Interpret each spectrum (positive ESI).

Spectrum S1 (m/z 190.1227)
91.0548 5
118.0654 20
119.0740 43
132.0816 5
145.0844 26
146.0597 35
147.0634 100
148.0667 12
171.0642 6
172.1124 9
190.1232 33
Ion formula C12H16NO+; adduct and structure open. Possibly formed in the source. RT 57 s.

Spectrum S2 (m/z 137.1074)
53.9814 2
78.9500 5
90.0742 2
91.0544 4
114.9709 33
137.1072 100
Ion C8H13N2+, likely [M+H]+ of C8H12N2; structure open. RT 77 s.

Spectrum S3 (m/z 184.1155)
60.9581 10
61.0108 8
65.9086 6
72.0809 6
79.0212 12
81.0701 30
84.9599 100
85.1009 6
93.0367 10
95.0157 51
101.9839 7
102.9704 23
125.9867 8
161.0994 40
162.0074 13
Fragments with one fitting formula: 85.1009 C6H13+, 81.0701 C6H9+, 72.0809 C4H10N+. RT 208 s.

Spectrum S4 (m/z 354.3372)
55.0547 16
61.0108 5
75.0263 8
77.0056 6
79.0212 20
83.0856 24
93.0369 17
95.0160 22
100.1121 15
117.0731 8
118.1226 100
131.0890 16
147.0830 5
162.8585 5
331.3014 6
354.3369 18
Fragments with one fitting formula: 118.1226 C6H16NO+, 100.1121 C6H14N+, 83.0856 C6H11+, 55.0547 C4H7+. Tentative formulas, best first: C22H44NO2+ (score 0.31, explains 34%). RT 460 s.

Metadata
Sample origin: Rattus
Mass spectrometer: Q Exactive
Preparation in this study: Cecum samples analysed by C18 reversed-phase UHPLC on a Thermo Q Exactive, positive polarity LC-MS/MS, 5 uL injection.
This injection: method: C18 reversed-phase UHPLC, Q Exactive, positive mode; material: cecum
Data set: SEED - Rat Cecum
